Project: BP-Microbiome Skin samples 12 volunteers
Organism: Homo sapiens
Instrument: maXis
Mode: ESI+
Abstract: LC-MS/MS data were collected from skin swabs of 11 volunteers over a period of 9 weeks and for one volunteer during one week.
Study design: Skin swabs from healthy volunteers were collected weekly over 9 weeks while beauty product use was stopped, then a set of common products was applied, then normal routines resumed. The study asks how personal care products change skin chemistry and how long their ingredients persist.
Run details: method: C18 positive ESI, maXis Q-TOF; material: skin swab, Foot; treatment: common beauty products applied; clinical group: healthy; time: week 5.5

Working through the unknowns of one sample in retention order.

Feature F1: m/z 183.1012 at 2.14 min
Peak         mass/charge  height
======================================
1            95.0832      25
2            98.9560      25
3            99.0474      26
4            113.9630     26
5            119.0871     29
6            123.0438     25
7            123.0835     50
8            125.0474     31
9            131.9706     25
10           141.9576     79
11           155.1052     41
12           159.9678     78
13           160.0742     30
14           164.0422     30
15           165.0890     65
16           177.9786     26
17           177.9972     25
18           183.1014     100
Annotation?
Best ion formula, uncertain: C10H15O3+. Some main peaks are unassigned, so the spectrum may be mixed.

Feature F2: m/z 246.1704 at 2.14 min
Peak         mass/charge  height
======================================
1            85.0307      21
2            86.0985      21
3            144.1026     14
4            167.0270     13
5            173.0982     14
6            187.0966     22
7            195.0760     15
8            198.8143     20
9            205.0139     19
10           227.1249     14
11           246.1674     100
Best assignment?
Best ion formula, uncertain: C12H24NO4+.

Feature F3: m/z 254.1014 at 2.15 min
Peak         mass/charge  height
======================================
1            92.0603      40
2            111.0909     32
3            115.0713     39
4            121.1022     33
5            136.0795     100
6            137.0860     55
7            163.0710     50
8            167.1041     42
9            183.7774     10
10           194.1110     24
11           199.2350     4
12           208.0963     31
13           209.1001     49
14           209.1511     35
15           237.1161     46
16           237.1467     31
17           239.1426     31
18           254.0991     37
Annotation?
Composition C12H16NO5+; not identified further. A better scan would help confirm this. Some main peaks are unassigned, so the spectrum may be mixed.

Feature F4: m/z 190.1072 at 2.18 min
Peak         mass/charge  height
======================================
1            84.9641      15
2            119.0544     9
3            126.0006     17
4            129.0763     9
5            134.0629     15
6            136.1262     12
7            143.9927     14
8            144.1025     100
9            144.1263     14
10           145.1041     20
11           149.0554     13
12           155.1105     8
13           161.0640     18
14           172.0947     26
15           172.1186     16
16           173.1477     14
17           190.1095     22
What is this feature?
Best ion formula, uncertain: C8H16NO4+.

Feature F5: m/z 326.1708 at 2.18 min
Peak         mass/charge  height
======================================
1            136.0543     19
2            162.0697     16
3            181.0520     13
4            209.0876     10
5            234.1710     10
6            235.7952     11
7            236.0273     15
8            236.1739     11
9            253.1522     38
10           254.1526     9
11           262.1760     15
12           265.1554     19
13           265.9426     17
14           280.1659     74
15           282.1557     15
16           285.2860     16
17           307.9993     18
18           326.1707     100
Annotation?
Best ion formula, uncertain: C15H24N3O5+. A better scan would help confirm this.

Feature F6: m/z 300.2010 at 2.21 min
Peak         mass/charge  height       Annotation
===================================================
1            89.0603      18           C4H9O2+ (*CCOCCO)
2            109.0698     10
3            110.9840     10
4            123.1165     9            C9H15+
5            133.0867     21           C6H13O3+ (*CCOCCOCCO)
6            137.0573     16
7            143.1020     9
8            165.0570     9
9            167.1142     9
10           177.1066     16
11           268.0735     17
12           277.0727     19
13           281.1311     11
14           283.1278     9
15           283.1748     100          C12H27O7+ loss of NH3
16           283.2148     10
17           284.1819     14
18           300.2035     14           C12H30NO7+ precursor
Annotation?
Likely Hexaethylene glycol, OCCOCCOCCOCCOCCOCCO (C12H26O7, [M+NH4]+). A better scan would help confirm this. (p = 0.89).
Ranked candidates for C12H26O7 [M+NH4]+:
Hexaethylene glycol, OCCOCCOCCOCCOCCOCCO 89%
other 11%

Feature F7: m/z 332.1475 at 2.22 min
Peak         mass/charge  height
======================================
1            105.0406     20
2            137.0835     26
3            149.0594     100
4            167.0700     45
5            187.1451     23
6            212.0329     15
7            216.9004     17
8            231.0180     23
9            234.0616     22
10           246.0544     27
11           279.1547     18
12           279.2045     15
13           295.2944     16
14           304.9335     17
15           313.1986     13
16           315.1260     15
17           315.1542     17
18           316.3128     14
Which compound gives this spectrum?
Best ion formula, uncertain: C18H22NO5+. A better scan would help confirm this.

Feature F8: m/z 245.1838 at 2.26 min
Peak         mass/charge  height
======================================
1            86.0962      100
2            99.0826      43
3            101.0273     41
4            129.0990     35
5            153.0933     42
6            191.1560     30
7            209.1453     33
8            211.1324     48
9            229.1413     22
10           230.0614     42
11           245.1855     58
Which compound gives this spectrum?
Best ion formula, uncertain: C12H25N2O3+. A better scan would help confirm this. Some main peaks are unassigned, so the spectrum may be mixed.

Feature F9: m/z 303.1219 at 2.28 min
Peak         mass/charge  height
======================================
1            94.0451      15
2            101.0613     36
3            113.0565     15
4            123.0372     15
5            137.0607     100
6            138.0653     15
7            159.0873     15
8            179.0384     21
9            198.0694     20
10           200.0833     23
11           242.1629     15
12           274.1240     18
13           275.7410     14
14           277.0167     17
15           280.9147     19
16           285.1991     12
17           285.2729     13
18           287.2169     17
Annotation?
Best ion formula, uncertain: C17H19O5+. A better scan would help confirm this. Some main peaks are unassigned, so the spectrum may be mixed.

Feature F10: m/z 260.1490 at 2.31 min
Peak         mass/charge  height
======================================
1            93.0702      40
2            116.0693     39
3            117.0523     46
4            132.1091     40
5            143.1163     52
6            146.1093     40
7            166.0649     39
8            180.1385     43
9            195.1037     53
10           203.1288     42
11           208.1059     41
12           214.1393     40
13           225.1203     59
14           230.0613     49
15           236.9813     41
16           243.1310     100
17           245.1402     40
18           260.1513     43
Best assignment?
Low-mass fragments fit 116.0693 C5H10NO2+, 93.0702 C7H9+. No confident formula. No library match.

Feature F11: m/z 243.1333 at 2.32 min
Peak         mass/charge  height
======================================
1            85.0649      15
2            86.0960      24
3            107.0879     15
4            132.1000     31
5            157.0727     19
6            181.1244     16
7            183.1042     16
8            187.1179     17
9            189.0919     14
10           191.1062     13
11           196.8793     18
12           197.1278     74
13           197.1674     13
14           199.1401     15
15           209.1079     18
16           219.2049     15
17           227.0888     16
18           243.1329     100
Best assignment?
Best ion formula, uncertain: C11H19N2O4+.

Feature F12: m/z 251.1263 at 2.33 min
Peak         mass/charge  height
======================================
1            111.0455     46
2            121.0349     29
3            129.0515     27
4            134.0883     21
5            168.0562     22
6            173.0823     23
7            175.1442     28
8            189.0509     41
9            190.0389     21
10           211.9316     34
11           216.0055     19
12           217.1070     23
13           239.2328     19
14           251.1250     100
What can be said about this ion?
Best ion formula, uncertain: C12H20NaO4+. A better scan would help confirm this.

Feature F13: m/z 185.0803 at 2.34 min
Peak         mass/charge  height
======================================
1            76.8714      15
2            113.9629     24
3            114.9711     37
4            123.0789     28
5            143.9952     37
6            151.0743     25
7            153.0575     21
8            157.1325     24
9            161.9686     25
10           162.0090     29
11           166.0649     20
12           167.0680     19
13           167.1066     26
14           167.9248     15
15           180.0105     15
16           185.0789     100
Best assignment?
Best ion formula, uncertain: C9H13O4+. A better scan would help confirm this. Some main peaks are unassigned, so the spectrum may be mixed.

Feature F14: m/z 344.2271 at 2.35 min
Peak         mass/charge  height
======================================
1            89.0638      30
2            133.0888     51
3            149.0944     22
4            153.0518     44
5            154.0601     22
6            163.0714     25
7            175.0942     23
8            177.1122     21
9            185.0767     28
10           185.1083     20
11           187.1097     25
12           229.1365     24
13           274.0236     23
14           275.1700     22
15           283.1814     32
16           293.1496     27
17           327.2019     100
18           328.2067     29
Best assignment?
Composition C14H34NO8+; not identified further. A better scan would help confirm this. Some main peaks are unassigned, so the spectrum may be mixed.

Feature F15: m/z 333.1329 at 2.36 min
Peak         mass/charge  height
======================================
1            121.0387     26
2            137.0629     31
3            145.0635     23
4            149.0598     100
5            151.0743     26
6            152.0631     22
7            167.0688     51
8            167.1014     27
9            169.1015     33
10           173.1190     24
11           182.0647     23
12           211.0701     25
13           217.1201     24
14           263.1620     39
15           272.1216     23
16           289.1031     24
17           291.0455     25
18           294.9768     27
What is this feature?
Best ion formula, uncertain: C18H21O6+. Some main peaks are unassigned, so the spectrum may be mixed.

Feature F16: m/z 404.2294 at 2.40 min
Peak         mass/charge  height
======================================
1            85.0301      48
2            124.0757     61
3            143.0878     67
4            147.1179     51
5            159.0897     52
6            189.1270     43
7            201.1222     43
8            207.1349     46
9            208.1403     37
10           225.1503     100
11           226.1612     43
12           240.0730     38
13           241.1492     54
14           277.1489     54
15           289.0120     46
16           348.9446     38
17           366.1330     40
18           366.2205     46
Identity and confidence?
Best ion formula, uncertain: C19H34NO8+. A better scan would help confirm this. Some main peaks are unassigned, so the spectrum may be mixed.

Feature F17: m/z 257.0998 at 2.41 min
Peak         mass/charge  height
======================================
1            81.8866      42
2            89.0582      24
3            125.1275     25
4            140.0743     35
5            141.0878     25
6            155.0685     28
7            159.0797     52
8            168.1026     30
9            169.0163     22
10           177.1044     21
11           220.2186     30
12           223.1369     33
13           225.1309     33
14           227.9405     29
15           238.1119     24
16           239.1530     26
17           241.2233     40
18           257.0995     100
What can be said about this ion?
Composition C10H18NaO6+; not identified further. This ion alone may not settle the call. Some main peaks are unassigned, so the spectrum may be mixed.

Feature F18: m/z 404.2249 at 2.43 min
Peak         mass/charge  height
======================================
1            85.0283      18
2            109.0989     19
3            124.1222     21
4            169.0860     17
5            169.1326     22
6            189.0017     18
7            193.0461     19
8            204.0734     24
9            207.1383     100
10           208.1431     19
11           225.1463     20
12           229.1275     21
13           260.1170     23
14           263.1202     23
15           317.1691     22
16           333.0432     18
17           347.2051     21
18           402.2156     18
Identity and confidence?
Best ion formula, uncertain: C19H34NO8+. A better scan would help confirm this. Some main peaks are unassigned, so the spectrum may be mixed.

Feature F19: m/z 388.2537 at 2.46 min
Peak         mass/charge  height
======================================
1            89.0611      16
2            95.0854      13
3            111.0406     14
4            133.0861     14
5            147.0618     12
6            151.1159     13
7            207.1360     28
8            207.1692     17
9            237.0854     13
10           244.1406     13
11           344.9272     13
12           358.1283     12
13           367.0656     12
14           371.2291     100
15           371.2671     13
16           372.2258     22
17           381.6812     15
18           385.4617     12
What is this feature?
Best ion formula, uncertain: C16H38NO9+. A better scan would help confirm this.

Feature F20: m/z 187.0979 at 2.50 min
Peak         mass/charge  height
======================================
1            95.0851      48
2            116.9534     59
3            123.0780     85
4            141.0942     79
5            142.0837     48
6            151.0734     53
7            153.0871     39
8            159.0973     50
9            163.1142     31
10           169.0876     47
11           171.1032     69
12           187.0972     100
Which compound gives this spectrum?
Composition C9H15O4+; not identified further. A better scan would help confirm this.

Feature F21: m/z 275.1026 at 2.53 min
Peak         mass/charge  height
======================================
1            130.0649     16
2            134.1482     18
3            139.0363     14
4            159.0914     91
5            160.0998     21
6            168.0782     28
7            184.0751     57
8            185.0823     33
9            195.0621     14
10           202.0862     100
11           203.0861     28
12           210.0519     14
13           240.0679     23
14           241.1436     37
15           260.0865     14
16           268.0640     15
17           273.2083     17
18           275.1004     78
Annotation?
Tentative formulas, best first: C14H15N2O4+, score 0.95. The first would be C14H14N2O4 as [M+H]+. If C14H15N2O4+: fragment formulas: 202.0862 C12H12NO2+, 184.0751 C12H10NO+, 159.0914 C10H11N2+, 130.0649 C9H8N+. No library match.

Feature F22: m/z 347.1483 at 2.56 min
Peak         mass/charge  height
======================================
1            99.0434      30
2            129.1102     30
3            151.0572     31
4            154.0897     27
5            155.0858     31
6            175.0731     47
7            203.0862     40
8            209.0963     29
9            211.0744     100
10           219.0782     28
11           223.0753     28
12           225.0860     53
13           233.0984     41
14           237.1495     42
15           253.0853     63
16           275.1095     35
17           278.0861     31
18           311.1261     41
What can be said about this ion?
Best ion formula, uncertain: C19H23O6+. A better scan would help confirm this. Some main peaks are unassigned, so the spectrum may be mixed.

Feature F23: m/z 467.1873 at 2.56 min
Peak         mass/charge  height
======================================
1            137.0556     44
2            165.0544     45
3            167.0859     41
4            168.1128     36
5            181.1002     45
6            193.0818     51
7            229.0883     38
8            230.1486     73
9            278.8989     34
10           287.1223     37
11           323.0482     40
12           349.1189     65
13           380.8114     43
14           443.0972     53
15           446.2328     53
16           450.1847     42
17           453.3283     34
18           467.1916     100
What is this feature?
Best ion formula, uncertain: C21H32NaO10+. This ion alone may not settle the call. Some main peaks are unassigned, so the spectrum may be mixed.

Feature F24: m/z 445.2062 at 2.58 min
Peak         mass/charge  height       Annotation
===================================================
1            85.1016      6            C6H13+
2            146.1068     6
3            159.1173     9            C12H15+
4            160.1269     6
5            175.0743     10           C11H11O2+
6            193.0868     30           C11H13O3+
7            199.1054     9
8            203.1089     7
9            211.1117     12           C15H15O+
10           217.1222     6            C14H17O2+
11           219.1323     8
12           224.0405     8
13           229.1197     11
14           247.1340     27           C15H19O3+
15           265.1432     100          C15H21O4+
16           265.1751     7
17           266.1431     25
18           372.0104     6
Annotation?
C21H33O10+; most likely C21H32O10 as [M+H]+. No structure assigned. (p = 0.80).
Ranked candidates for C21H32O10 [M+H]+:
dihydrophaseic acid 4-O-glucoside, CC(C=CC1(O)C2(C)COC1(C)CC(OC1OC(CO)C(O)C(O)C1O)C2)=CC(=O)O 43%
other 57%

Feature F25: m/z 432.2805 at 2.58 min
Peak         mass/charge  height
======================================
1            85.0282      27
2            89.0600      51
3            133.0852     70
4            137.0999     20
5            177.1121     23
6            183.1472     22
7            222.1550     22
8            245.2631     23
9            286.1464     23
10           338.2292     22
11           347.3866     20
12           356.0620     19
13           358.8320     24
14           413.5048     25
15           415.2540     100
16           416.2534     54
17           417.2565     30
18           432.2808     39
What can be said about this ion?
Best ion formula, uncertain: C18H42NO10+. This ion alone may not settle the call.
